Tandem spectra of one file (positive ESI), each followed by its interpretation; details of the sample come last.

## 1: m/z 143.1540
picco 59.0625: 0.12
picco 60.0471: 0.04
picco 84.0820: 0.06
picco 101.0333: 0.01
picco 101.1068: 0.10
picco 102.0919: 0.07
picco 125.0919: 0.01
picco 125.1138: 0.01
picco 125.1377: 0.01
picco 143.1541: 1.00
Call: Precursor loses C3H6 to 101.1068. Ion formula probably C8H19N2+. This spectrum alone may not be enough to confirm it. Retention 11.2 min.

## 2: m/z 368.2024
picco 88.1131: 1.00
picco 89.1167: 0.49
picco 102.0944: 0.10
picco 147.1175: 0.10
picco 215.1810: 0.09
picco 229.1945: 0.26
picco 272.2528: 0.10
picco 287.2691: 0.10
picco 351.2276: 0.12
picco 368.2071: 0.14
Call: Fragments with one fitting formula: 147.1175 C11H15+, 88.1131 C5H14N+. No confident formula. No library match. Retention 10.7 min.

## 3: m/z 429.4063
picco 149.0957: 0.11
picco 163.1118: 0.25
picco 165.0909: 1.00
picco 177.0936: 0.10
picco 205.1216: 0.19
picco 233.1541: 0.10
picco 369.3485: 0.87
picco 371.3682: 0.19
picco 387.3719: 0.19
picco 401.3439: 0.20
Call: Ranked ion formulas (unconfirmed): C25H53N2O3+, score 0.11. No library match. Retention 10.7 min.

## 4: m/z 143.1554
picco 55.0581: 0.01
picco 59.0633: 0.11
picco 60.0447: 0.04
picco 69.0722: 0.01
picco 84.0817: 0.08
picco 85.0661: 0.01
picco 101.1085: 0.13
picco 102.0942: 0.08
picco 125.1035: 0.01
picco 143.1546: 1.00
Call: Precursor loses C3H6 to 101.1085, C3H9N to 84.0817. Fragments with one fitting formula: 101.1085 C5H13N2+, 84.0817 C5H10N+. Commonly read as 84.0817 (lysine or pipecolate immonium), though other structures fit. No confident formula. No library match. Retention 11.7 min.

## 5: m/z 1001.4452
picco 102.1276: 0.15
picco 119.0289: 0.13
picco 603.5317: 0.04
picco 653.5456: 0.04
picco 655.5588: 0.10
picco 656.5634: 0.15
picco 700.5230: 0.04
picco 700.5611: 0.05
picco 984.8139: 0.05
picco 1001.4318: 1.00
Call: Fragments with one fitting formula: 102.1276 C6H16N+. No confident formula. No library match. Retention 10.4 min.

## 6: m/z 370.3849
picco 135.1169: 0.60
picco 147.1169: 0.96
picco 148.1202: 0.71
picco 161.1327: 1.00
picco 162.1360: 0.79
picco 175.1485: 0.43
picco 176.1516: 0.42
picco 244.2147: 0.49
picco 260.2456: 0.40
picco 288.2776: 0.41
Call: Fragments with one fitting formula: 161.1327 C12H17+, 147.1169 C11H15+, 135.1169 C10H15+. No confident formula. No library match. Retention 10.9 min.

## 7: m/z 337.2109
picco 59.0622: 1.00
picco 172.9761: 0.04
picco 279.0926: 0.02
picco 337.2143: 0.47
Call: Ion formula probably C18H29N2O4+. Much of the strong signal is not assigned to this ion. Retention 11.3 min.

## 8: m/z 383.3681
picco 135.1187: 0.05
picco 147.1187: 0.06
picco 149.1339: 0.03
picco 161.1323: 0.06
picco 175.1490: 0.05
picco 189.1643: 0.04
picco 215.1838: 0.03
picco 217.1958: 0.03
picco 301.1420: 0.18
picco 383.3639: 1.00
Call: Fragments with one fitting formula: 161.1323 C12H17+. No confident formula. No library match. Retention 10.8 min.

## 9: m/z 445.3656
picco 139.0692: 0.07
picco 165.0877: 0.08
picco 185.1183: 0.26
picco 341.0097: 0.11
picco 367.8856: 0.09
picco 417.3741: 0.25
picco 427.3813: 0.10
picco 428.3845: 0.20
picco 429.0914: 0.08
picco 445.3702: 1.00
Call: Ion formula probably C29H49O3+. This spectrum alone may not be enough to confirm it. Retention 11.4 min.

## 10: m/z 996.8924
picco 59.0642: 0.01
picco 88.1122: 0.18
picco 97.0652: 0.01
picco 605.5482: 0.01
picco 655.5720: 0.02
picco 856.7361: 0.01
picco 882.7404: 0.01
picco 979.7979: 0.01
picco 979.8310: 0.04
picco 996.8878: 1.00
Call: Ion formula probably C64H118NO6+. (p = 0.61). Retention 10.5 min.

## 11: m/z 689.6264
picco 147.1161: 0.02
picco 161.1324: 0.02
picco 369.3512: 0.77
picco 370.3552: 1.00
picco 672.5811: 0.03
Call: Ion formula probably C48H81O2+. Retention 10.3 min.

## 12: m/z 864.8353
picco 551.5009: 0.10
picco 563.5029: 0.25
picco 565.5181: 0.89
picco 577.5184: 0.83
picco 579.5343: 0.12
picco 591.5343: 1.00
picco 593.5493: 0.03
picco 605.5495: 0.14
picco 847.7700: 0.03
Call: Fragments: 579.5343 C37H71O4+, 565.5181 C36H69O4+, 551.5009 C35H67O4+. Ion formula probably C55H110NO5+. Retention 10.7 min.

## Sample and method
Sample metadata: run type: pooled QC; method: reversed-phase LC-MS QTOF positive mode
Title: Metabolomics Workbench ST000744 - GNPS - Metabolomics of intensive weight management clinic (IWMC) weight loss
Repository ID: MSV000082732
